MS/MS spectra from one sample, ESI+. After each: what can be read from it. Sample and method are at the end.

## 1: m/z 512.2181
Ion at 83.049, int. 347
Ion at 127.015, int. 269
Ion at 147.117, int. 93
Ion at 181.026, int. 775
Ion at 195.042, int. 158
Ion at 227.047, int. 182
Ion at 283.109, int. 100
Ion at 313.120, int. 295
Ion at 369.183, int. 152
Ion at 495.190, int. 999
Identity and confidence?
Formula candidates: C21H40NO9P2+ 0.36. Precursor loses NH3 to 495.190. Low-mass fragments fit 147.117 C11H15+. RT 11.6 min.

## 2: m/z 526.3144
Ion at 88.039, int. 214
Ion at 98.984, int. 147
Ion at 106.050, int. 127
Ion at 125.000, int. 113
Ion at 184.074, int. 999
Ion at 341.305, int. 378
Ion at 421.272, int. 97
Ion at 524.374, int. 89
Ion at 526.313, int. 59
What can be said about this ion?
Tentatively the lipid LPS 18:0 (C24H48NO9P, [M+H]+). RT 13.7 min.
Peak assignments: 88.039 C3H6NO2+; 98.984 H4O4P+; 106.050 C3H8NO3+; 125.000 C2H6O4P+; 341.305 C21H41O3+; 421.272 C21H42O6P+; 526.313 precursor

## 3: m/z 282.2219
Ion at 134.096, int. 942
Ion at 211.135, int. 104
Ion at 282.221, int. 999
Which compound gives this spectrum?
Ion C20H28N+, likely [M+H]+ of C20H27N; structure open. Class: Benzene and substituted derivatives. RT 16.6 min.
Peak assignments: 134.096 C9H12N+; 282.221 precursor

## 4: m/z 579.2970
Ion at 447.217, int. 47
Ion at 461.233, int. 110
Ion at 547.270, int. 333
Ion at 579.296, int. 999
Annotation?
Ion C35H39N4O4+, likely [M+H]+ of C35H38N4O4; structure open. Class: Tetrapyrroles and derivatives. This scan alone may not settle the call. RT 18.8 min.
Chance of each structure for C35H38N4O4 [M+H]+: C=Cc1c2[nH]c(c1C)C=C1NC(=C3c4[nH]c(c(C)c4C(=O)C3C(=O)OC)C=c3[nH]c(c(C)c3CC)=C2)C(CCC=O)C1C (0.23); C=Cc1c2[nH]c(c1C)C=C1NC(=C3c4[nH]c(c(C)c4C(=O)C3C(=O)OC)C=c3[nH]c(c(C=O)c3CC)=C2)C(CCC)C1C (0.06); C=C1C(=O)c2c(C)c3cc4nc(cc5nc(cc6[nH]c(c1c2[nH]3)C(CCC(=O)OC)C6C)C(C)=C5COC)C(C)=C4CC (0.05); not listed (0.66)
Peak assignments: 447.217 C29H27N4O+; 461.233 C30H29N4O+; 547.270 C34H35N4O3+; 579.296 precursor

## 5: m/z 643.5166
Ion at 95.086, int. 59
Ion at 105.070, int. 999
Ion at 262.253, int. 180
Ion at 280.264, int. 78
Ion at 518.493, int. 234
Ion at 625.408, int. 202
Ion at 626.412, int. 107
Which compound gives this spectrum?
Best ion formula, uncertain: C36H72N2O5P+. RT 19.9 min.
Chance of each structure for C36H71N2O5P [M+H]+: CCCCCCCCCC=CCCC=CC(O)C(COP(=O)(O)CCN)NC(=O)CCCCCCCCCCCCCCC (0.17); not listed (0.83)
Peak assignments: 95.086 C7H11+; 105.070 C8H9+; 262.253 C18H32N+; 280.264 C18H34NO+; 518.493 C34H64NO2+

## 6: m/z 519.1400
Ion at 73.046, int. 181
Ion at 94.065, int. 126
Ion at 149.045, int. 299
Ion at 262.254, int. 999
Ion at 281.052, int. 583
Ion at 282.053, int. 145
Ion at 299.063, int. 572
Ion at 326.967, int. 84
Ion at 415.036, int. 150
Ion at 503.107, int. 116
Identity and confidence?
Low-mass fragments fit 94.065 C6H8N+. RT 21.5 min.

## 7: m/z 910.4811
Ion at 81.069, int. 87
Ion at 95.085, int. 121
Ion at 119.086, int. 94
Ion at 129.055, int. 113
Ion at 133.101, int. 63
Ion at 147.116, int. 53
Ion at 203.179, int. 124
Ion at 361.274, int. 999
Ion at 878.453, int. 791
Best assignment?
Precursor loses CH4O to 878.453. Low-mass fragments fit 133.101 C10H13+, 119.086 C9H11+, 95.085 C7H11+, 81.069 C6H9+. RT 23.0 min.

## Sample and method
Sample origin: Montastraea cavernosa
Acquired on: impact II
Preparation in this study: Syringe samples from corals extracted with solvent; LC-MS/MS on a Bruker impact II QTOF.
Health: apparently healthy
Material: coral syringe sample
Title: Broward County SCTLD Diseased, Recovered, Healthy Corals, Cultured Symbiodiniaceae
Tags: Stony Coral Tissue Loss Disease, Montastraea cavernosa, Cultured Symbiodiniaceae, Field Corals, Corals, Broward County
